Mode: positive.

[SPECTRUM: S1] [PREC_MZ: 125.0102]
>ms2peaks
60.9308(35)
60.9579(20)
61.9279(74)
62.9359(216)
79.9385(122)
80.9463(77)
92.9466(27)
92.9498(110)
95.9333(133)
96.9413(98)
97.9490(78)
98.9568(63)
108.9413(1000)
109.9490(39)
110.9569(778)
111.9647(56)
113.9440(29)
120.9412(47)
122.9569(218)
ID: Likely inorganic or metal-containing ion. tR 24.7 min.

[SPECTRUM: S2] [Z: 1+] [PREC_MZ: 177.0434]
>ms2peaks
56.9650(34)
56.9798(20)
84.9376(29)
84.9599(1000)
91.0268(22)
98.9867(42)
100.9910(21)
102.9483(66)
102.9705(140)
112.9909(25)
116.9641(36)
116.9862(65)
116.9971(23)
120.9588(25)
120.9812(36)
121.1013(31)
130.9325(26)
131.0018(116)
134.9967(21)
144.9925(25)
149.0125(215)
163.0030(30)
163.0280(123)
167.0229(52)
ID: Likely calcium adduct ion: CaC5H13O4+. tR 24.7 min.

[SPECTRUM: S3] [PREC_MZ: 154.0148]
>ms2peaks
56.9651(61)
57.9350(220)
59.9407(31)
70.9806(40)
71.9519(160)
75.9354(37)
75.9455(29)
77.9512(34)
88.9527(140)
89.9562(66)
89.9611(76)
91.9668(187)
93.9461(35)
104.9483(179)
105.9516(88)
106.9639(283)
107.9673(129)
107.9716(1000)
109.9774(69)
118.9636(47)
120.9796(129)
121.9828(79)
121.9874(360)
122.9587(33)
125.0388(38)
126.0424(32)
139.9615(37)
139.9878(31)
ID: Likely inorganic or metal-containing ion. tR 24.7 min.

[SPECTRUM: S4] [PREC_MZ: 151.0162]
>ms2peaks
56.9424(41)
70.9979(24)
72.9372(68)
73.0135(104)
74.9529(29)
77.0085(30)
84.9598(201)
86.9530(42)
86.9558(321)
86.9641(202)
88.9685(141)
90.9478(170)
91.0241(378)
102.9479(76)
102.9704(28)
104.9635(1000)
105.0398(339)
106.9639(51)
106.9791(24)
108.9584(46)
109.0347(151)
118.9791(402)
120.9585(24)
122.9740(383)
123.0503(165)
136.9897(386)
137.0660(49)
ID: Likely inorganic or metal-containing ion. tR 24.7 min.

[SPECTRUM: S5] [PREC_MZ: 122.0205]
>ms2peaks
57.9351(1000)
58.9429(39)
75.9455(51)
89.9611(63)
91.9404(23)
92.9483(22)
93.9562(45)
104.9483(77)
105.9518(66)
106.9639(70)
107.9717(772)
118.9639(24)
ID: Likely inorganic or metal-containing ion. tR 24.7 min.

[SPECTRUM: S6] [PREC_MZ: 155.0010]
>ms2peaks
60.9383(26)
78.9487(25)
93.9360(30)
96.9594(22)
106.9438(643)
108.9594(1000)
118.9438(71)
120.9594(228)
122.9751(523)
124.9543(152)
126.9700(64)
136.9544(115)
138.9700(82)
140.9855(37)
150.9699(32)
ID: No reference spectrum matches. Formula: undetermined. Losses from the precursor: CH4O to 122.9751, C2H6O to 108.9594. tR 24.8 min.

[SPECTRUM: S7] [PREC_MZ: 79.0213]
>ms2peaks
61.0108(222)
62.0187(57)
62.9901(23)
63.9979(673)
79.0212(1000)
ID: Dimethyl sulfoxide, C[S+](C)[O-]; C2H6OS, [M+H]+. No standard was run. tR 24.8 min.
Chance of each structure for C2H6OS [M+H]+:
90% Dimethyl sulfoxide, C[S+](C)[O-]
10% something else
Annotated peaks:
61.0108 C2H5S+
79.0212 C2H7OS+ precursor

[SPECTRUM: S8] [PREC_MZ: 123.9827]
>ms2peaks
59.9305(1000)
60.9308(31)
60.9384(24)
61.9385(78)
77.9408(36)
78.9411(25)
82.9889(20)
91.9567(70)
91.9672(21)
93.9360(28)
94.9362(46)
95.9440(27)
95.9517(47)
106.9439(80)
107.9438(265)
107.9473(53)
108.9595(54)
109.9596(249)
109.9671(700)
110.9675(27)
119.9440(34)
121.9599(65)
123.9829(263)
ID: Likely inorganic or metal-containing ion. tR 24.8 min.

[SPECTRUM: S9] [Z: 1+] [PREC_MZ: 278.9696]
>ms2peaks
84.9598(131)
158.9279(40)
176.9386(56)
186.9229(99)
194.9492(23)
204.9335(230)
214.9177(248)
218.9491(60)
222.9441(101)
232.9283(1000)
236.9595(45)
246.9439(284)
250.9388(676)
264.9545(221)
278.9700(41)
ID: Likely inorganic or metal-containing ion. tR 24.8 min.

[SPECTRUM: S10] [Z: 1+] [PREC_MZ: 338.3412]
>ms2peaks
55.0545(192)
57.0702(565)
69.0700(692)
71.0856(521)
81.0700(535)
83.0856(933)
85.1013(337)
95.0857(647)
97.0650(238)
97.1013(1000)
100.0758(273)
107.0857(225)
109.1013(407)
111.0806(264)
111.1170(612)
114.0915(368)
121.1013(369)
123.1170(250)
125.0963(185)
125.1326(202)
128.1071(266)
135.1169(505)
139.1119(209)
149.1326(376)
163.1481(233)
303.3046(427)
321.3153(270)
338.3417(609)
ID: Likely formula C22H43NO ([M+H]+, ion C22H44NO+). Likely class: Fatty Acyls. tR 24.8 min.
Annotated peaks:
55.0545 C4H7+
57.0702 C4H9+
69.0700 C5H9+
71.0856 C5H11+
81.0700 C6H9+
83.0856 C6H11+
85.1013 C6H13+
95.0857 C7H11+
97.0650 C6H9O+
97.1013 C7H13+
100.0758 C5H10NO+
107.0857 C8H11+
109.1013 C8H13+
111.0806 C7H11O+
111.1170 C8H15+
114.0915 C6H12NO+
121.1013 C9H13+
123.1170 C9H15+
125.0963 C8H13O+
125.1326 C9H17+
128.1071 C7H14NO+
135.1169 C10H15+
139.1119 C9H15O+
149.1326 C11H17+
163.1481 C12H19+
303.3046 C22H39+
321.3153 C22H41O+
338.3417 C22H44NO+ precursor

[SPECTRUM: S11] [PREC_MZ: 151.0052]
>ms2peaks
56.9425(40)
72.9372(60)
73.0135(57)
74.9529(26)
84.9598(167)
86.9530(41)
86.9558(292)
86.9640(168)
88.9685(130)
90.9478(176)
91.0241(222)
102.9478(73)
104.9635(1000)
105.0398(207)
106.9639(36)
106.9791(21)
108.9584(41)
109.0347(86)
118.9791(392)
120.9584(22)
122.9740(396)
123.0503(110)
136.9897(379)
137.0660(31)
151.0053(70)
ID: Likely iron adduct ion: FeC3H11O3+. tR 24.8 min.

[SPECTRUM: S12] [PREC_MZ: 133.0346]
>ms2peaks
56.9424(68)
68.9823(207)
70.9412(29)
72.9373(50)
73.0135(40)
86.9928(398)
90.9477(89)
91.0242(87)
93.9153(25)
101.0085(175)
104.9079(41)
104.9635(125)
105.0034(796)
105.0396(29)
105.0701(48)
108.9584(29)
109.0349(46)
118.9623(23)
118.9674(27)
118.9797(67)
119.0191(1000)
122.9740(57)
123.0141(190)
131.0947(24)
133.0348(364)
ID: Likely magnesium adduct ion: MgC3H9O4+. tR 24.8 min.

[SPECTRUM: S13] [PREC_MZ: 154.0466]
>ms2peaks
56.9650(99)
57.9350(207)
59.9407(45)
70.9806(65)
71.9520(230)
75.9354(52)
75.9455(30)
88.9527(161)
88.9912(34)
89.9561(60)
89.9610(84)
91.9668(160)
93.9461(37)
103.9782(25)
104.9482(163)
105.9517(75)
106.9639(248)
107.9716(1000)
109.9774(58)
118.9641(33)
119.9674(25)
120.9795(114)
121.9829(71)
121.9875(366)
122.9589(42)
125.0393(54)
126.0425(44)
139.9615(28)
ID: Likely inorganic or metal-containing ion. tR 24.8 min.

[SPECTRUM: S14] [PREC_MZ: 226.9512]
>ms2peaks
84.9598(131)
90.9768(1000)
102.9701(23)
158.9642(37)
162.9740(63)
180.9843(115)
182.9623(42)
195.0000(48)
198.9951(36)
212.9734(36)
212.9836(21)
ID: Likely inorganic or metal-containing ion. tR 24.9 min.

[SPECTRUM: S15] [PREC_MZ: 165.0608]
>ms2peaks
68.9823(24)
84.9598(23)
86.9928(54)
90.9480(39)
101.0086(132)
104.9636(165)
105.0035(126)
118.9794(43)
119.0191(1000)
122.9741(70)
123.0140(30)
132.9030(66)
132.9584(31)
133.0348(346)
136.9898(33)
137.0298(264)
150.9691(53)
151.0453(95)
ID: Likely magnesium adduct ion: MgC4H13O5+. tR 24.9 min.

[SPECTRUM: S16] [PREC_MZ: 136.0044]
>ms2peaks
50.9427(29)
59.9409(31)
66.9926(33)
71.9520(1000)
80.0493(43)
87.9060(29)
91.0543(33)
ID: Likely inorganic or metal-containing ion. tR 24.9 min.

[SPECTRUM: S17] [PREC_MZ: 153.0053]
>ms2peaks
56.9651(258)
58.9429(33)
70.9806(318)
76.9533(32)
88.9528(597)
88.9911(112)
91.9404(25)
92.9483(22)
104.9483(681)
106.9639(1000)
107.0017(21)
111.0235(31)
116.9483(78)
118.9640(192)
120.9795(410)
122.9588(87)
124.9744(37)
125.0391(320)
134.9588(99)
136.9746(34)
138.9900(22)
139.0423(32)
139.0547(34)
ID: Likely inorganic or metal-containing ion. tR 24.9 min.

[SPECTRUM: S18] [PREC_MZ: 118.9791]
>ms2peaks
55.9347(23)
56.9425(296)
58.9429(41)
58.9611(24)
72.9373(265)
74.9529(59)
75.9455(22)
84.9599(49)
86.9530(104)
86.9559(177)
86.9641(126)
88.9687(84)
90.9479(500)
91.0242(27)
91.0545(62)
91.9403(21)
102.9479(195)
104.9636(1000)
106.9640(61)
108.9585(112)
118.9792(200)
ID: Likely inorganic or metal-containing ion. tR 24.9 min.

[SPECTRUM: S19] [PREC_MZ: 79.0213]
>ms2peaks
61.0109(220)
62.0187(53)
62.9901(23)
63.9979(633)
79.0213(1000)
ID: Dimethyl sulfoxide, C[S+](C)[O-]; C2H6OS, [M+H]+. No standard was run. tR 25.0 min.
Chance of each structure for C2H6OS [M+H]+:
90% Dimethyl sulfoxide, C[S+](C)[O-]
10% something else
Annotated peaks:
61.0109 C2H5S+
79.0213 C2H7OS+ precursor

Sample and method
Acquired on: Q Exactive HF
Preparation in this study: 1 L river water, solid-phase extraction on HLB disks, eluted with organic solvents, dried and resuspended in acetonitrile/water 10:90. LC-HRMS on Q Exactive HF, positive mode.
Setting: river, Luxembourg monitoring
Extract: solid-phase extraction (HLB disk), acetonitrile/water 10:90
Method: LC-HRMS Q Exactive HF, positive mode
Material: river surface water
Study: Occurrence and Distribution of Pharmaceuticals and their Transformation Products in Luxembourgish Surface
